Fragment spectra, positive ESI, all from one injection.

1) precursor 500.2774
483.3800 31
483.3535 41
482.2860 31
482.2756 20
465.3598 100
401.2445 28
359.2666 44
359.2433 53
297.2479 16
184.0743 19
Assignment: Composition C25H43NO7P+; not identified further. A better scan would help confirm this. RT = 1.2 min

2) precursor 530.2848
530.2885 100 precursor
513.4114 9
495.4017 5
477.3960 7
389.2678 71 C24H37O4+ loss of C2H8NO4P
317.2689 17 C18H37O4+
299.2573 8 C18H35O3+
281.2476 26 C18H33O2+
263.2368 6 C18H31O+
245.2237 4
Assignment: Ion formula probably C26H45NO8P+. RT = 1.4 min

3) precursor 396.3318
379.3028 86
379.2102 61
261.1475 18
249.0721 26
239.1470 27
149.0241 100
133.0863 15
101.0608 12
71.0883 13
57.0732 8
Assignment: Ion formula probably C20H46NO6+. The call may need more than this one scan. RT = 1.2 min

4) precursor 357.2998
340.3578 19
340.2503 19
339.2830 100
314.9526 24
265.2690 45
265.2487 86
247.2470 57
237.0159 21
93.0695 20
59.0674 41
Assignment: By mass alone: 93.0695 C7H9+. RT = 1.2 min

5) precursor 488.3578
488.3586 100 precursor
471.3322 56 C26H47O7+ loss of NH3
359.2102 23
277.2123 12
233.1919 10 C16H25O+
177.1102 3
165.0881 6
133.0859 3
121.0661 4 C8H9O+
89.0589 4
Assignment: Likely formula C26H46O7 ([M+NH4]+, ion C26H50NO7+). A better scan would help confirm this. RT = 1.2 min.
Structure candidates for C26H46O7 [M+NH4]+, most likely first: CC(C)(C)CC(C)(C)c1ccc(OCCOCCOCCOCCOCCOCCO)cc1: 0.47; something else: 0.53

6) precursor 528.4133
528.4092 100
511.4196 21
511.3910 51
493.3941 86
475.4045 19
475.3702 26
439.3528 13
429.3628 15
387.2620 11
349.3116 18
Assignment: Ion formula probably C26H58NO9+. A better scan would help confirm this. RT = 1.2 min

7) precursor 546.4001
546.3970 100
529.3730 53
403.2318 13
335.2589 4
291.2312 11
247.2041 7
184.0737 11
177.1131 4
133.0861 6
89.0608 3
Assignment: By mass alone: 89.0608 C4H9O2+. RT = 1.5 min

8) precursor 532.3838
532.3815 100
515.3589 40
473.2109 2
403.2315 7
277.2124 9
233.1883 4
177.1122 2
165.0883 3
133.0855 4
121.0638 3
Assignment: Neutral losses: NH3 to 515.3589. RT = 1.2 min

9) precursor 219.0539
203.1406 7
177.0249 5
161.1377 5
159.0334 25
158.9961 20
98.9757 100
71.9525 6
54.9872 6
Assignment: Likely metal adduct ion. RT = 1.2 min

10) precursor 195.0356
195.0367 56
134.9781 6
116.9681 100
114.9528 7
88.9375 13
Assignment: Likely inorganic or metal-containing ion. RT = 1.3 min

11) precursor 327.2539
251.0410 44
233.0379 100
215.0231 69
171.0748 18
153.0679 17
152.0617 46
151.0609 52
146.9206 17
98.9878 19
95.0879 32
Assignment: Ion formula probably C19H35O4+. The call may need more than this one scan. RT = 1.1 min

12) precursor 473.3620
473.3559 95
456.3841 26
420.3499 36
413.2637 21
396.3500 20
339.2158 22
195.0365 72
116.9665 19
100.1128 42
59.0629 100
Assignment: By mass alone: 100.1128 C6H14N+. RT = 1.3 min

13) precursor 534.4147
517.3936 22 C32H53O5+ loss of NH3
517.3718 24
499.3811 100 C32H51O4+ loss of H2O + NH3
481.3651 14
463.3630 9
463.3428 6 C28H47O5+ loss of C4H9N
453.3799 9
445.3531 14
403.2833 22 C25H39O4+ loss of C7H17NO
365.2774 12
Assignment: Ion formula probably C32H56NO5+. RT = 1.3 min

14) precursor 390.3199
390.3206 6 precursor
373.2946 16 C21H41O5+ loss of NH3
355.2844 100 C21H39O4+ loss of H2O + NH3
281.2468 13 C18H33O2+ loss of C3H11NO3
263.2366 4 C18H31O+ loss of C3H13NO4
196.0401 5
195.0358 5
Assignment: Likely formula C21H40O5 ([M+NH4]+, ion C21H44NO5+). RT = 1.5 min

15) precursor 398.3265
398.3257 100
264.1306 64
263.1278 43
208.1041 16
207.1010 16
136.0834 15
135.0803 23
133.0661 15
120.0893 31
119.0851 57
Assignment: Ion formula probably C23H44NO4+. RT = 1.2 min

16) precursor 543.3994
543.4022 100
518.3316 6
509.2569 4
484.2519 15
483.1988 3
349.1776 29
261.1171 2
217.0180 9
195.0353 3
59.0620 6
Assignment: Ion formula probably C29H55N2O7+. Another ion of the same compound would help confirm this. RT = 1.6 min

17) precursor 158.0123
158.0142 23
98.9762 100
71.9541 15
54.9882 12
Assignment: Likely inorganic or metal-containing ion. RT = 1.2 min

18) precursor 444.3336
444.3337 100 precursor
427.3040 80 C24H43O6+ loss of NH3
391.3098 5
363.3222 6
315.1798 50 C16H27O6+ (*c1ccc(OCCOCCOCCOCCOCCO)cc1)
277.2173 10
233.1912 5 C16H25O+ (*CCOc1ccc(C(C)(C)CC(C)(C)C)cc1)
165.0901 8
133.0847 6
121.0648 8 C8H9O+
Assignment: [M+NH4]+ of C24H42O6, probably CC(C)(C)CC(C)(C)c1ccc(OCCOCCOCCOCCOCCO)cc1. RT = 1.3 min.
Structure candidates for C24H42O6 [M+NH4]+, most likely first: CC(C)(C)CC(C)(C)c1ccc(OCCOCCOCCOCCOCCO)cc1: 0.73; CCCCCC(C)(C)c1ccc(OCCOCCOCCOCCOCCO)cc1: 0.05; something else: 0.22

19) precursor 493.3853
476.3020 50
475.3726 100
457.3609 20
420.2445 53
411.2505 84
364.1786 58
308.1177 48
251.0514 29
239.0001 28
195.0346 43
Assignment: Ion formula probably C30H53O5+. A better scan would help confirm this. RT = 1.4 min

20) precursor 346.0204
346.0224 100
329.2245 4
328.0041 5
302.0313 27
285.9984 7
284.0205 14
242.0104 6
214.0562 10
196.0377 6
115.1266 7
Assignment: Likely metal adduct ion. RT = 1.2 min

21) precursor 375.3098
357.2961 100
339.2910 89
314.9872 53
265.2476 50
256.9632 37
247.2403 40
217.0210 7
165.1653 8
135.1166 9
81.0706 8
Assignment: Composition C21H43O5+; not identified further. Another ion of the same compound would help confirm this. RT = 1.3 min

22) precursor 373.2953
356.1068 6
355.2836 100 C21H39O4+ loss of H2O
281.2493 20 C18H33O2+ loss of C3H8O3
263.2524 7
245.2272 5 C18H29+ loss of C3H12O5
123.1162 8 C9H15+
109.1032 5
Assignment: A weak lead: MG 18:1;O, C21H40O5, [M+H]+. RT = 1.2 min

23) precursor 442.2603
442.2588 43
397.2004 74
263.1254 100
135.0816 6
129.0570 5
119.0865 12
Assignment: By mass alone: 135.0816 C9H11O+, 119.0865 C9H11+. RT = 1.1 min

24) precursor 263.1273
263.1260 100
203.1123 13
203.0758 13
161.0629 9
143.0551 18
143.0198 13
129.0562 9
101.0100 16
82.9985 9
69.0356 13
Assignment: Unassigned. RT = 1.2 min

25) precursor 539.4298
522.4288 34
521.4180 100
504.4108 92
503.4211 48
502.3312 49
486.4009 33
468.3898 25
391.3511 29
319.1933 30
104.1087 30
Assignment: Ion formula probably C32H59O6+. A better scan would help confirm this. RT = 1.5 min

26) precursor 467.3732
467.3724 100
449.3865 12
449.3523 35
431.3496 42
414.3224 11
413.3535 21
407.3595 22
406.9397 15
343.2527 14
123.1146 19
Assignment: Ion formula probably C28H51O5+. A better scan would help confirm this. RT = 1.3 min

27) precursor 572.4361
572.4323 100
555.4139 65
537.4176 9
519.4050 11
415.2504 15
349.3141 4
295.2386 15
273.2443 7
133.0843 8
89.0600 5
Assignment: Neutral losses: NH3 to 555.4139. By mass alone: 89.0600 C4H9O2+. RT = 1.1 min

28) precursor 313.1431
215.1434 8 C15H19O+ loss of C4H2O3
205.0874 20 C12H13O3+ loss of C7H8O
149.0235 100 C8H5O3+ loss of C11H16O
91.0551 83 C7H7+
Assignment: Likely Benzyl butyl phthalate, CCCCOC(=O)c1ccccc1C(=O)OCc1ccccc1 or a close isomer (C19H20O4, [M+H]+). Class: Benzene and substituted derivatives. RT = 1.1 min.
Structure candidates for C19H20O4 [M+H]+, most likely first: Benzyl butyl phthalate, CCCCOC(=O)c1ccccc1C(=O)OCc1ccccc1: 0.46; something else: 0.54

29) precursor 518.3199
518.3226 100 precursor
516.6690 2
459.2468 36 C21H41NaO7P+ loss of C3H9N
313.2737 13 C19H37O3+
146.9814 10 C2H5NaO4P+
Assignment: A weak lead: LPC 16:0, C24H50NO7P, [M+Na]+. RT = 1.5 min

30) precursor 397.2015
397.2010 100 precursor
263.1273 42 C15H19O4+ loss of C9H10O
207.1015 31 C12H15O3+ loss of C12H14O2
199.1113 7 C14H15O+ loss of C10H14O4
171.1179 5 C13H15+
149.0967 5 C10H13O+
135.0807 37 C9H11O+
133.0648 15 C9H9O+
119.0859 34 C9H11+
107.0857 13 C8H11+
Assignment: Ion formula probably C24H29O5+. RT = 1.2 min.
Structure candidates for C24H30O6 [M+H-H2O]+, most likely first: Dimethyldibenzylidene sorbitol, Cc1ccc(C2OC3COC(c4ccc(C)c(C)c4)OC3C(C(O)CO)O2)cc1C: 0.10; Cc1cc(C)cc(C2OC3COC(c4cc(C)cc(C)c4)OC3C(C(O)CO)O2)c1: 0.03; something else: 0.87

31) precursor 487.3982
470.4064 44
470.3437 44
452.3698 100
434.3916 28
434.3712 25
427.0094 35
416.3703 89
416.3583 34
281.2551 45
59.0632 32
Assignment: Ion formula probably C28H55O6+. A better scan would help confirm this. RT = 1.1 min

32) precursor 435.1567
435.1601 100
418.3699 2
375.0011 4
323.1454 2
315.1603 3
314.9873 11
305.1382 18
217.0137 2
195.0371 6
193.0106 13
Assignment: Ion formula probably C24H28KO5+. Another ion of the same compound would help confirm this. RT = 1.2 min

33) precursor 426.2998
426.3015 100 precursor
367.2881 10 C25H37NO+•
327.1924 12
283.1892 6
207.1053 10 C15H13N+•
119.0857 37 C9H11+
103.0415 10 C7H5N+•
100.1122 89 C6H14N+
85.0297 28
83.0862 12 C6H11+
Assignment: Ion formula probably C27H40NO3+. RT = 1.6 min

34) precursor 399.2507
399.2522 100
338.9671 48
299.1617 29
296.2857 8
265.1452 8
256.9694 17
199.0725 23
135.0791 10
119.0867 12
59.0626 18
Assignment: Ion formula probably C18H40O7P+. RT = 1.3 min

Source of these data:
Species: Homo sapiens
Method: positive mode QTOF
Clinical group: healthy control
Material: fasted plasma
Data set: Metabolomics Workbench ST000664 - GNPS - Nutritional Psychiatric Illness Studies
